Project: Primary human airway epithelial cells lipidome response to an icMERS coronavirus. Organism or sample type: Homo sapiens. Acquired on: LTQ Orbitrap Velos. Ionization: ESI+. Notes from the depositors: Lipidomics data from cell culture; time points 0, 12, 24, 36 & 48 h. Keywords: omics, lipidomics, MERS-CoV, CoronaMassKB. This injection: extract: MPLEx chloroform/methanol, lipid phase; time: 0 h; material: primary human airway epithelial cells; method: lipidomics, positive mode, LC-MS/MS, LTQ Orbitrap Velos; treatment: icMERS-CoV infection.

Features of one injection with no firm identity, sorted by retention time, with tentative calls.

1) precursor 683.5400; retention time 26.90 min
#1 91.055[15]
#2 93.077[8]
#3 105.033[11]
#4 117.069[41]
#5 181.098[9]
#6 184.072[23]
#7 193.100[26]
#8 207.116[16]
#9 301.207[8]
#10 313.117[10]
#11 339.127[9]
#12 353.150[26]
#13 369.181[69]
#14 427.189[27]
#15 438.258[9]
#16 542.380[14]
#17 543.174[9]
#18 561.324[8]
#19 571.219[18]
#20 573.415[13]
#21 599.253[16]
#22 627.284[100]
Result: By mass alone: 117.069 C9H9+, 91.055 C7H7+.

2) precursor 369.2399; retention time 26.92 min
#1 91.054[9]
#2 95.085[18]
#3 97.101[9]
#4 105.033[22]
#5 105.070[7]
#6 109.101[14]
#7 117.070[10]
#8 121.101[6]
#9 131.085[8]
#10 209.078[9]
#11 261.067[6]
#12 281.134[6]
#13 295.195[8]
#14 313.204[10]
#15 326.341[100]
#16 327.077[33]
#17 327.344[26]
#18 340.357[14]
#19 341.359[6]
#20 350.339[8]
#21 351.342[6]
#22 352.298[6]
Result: Best ion formula, uncertain: C24H33O3+. The call may need more than this one scan.

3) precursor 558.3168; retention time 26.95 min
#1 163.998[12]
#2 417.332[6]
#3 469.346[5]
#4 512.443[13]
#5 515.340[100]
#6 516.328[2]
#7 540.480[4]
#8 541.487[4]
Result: The ion is C26H50NNaO8P+. This scan alone may not settle the call.

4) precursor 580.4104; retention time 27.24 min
#1 106.050[2]
#2 149.096[2]
#3 167.979[3]
#4 291.193[10]
#5 301.211[14] [C15H29N2O4+]
#6 302.214[3]
#7 356.231[2]
#8 375.251[7]
#9 376.259[21] [C21H34N3O3+]
#10 395.351[2]
#11 412.295[14] [C25H38N3O2+]
#12 440.290[36] [C26H38N3O3+]
#13 469.268[14]
#14 496.352[100] [C30H46N3O3+ (loss of C5H8O)]
#15 524.347[26] [C31H46N3O4+ (loss of C4H8)]
#16 534.292[9]
#17 580.410[24] [C35H54N3O4+ precursor]
Result: Best ion formula, uncertain: C35H54N3O4+.

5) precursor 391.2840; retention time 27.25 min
#1 95.085[9] [C7H11+]
#2 97.101[5] [C7H13+]
#3 109.101[15] [C8H13+]
#4 121.101[4] [C9H13+]
#5 123.080[6] [C8H11O+]
#6 123.116[12] [C9H15+]
#7 133.085[4]
#8 135.081[4]
#9 137.095[6] [C9H13O+]
#10 137.132[6] [C10H17+]
#11 148.992[4]
#12 149.023[100] [C8H5O3+]
#13 151.149[5] [C11H19+]
#14 156.138[5]
#15 167.033[10] [C8H7O4+]
#16 179.143[4]
#17 199.148[4] [C15H19+]
#18 251.047[30]
#19 331.230[7]
#20 333.274[6]
#21 335.237[17]
#22 349.240[4]
Result: Likely formula C24H38O4 ([M+H]+, ion C24H39O4+).

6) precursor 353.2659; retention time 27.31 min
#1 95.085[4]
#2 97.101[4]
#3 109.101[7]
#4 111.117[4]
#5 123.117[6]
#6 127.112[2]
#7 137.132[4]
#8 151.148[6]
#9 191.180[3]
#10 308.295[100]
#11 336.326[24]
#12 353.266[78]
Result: By mass alone: 151.148 C11H19+, 123.117 C9H15+, 109.101 C8H13+.

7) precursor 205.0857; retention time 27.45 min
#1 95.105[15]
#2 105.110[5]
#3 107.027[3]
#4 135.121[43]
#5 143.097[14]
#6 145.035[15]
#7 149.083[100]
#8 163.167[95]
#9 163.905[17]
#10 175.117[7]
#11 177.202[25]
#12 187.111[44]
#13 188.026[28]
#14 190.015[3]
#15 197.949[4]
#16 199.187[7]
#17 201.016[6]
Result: Best ion formula, uncertain: C12H13O3+. This scan alone may not settle the call. Much of the strong signal is not assigned to this ion.

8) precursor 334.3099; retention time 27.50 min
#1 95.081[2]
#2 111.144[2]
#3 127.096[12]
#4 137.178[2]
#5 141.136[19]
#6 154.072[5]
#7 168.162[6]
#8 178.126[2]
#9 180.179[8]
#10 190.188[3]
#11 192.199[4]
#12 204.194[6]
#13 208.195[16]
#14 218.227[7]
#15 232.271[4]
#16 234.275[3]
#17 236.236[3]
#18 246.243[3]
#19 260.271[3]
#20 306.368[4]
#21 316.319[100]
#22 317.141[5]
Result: The ion is C22H40NO+. This scan alone may not settle the call. Much of the strong signal is not assigned to this ion.

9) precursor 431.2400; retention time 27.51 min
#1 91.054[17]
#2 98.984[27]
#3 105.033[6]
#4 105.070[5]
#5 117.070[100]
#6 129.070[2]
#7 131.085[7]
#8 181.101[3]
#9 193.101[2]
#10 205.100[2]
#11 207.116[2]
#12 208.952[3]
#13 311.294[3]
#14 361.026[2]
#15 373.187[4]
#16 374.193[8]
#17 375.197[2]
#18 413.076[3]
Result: By mass alone: 131.085 C10H11+, 117.070 C9H9+, 105.070 C8H9+, 91.054 C7H7+.

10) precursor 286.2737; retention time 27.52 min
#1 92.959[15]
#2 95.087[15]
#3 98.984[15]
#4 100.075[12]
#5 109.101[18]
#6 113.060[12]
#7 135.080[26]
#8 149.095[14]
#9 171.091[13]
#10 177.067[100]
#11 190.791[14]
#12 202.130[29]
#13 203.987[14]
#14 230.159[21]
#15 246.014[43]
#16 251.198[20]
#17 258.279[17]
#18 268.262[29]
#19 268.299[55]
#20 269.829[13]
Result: Best ion formula, uncertain: C17H36NO2+.

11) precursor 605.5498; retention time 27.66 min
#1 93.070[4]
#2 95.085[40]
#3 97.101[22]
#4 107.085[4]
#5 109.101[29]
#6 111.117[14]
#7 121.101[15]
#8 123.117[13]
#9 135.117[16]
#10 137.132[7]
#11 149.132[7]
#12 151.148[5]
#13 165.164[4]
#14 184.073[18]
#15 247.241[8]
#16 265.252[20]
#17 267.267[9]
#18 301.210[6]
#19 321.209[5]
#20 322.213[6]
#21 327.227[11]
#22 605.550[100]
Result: Formula candidates: C39H73O4+, score 0.56. If right, neutral C39H72O4, [M+H]+. If C39H73O4+: fragments: 267.267 C18H35O+, 265.252 C18H33O+, 247.241 C18H31+, 165.164 C12H21+, 151.148 C11H19+, 149.132 C11H17+, 137.132 C10H17+, 135.117 C10H15+, 123.117 C9H15+, 121.101 C9H13+, 111.117 C8H15+, 109.101 C8H13+, 107.085 C8H11+, 97.101 C7H13+, 95.085 C7H11+, 93.070 C7H9+. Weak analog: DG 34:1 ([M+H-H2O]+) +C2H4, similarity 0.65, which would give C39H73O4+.

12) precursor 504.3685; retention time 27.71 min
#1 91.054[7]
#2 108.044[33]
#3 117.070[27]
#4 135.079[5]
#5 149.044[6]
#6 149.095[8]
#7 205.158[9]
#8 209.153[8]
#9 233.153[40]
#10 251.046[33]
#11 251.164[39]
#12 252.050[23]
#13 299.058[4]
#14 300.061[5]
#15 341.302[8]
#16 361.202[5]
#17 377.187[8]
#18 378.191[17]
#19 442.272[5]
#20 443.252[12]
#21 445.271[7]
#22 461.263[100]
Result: By mass alone: 117.070 C9H9+, 91.054 C7H7+.

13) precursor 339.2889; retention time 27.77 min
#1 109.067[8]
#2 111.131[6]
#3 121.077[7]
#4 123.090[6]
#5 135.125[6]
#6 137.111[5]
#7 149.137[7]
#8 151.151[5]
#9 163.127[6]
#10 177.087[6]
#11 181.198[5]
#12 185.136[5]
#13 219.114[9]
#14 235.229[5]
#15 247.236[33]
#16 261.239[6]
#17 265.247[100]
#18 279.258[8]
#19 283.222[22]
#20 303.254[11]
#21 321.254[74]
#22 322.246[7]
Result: The ion is C21H39O3+. This scan alone may not settle the call. Much of the strong signal is not assigned to this ion.

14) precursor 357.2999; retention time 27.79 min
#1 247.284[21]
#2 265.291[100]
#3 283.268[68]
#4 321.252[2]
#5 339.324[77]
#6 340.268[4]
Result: Best ion formula, uncertain: C21H41O4+. Much of the strong signal is not assigned to this ion.

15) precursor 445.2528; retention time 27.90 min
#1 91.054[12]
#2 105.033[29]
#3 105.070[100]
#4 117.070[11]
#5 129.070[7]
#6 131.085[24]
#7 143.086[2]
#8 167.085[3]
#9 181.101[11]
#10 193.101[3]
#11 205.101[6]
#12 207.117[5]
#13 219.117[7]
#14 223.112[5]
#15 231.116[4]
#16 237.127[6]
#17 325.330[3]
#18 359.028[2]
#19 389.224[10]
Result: By mass alone: 131.085 C10H11+, 129.070 C10H9+, 117.070 C9H9+, 105.070 C8H9+, 91.054 C7H7+. Formula candidates: C33H33O+, score 0.13.
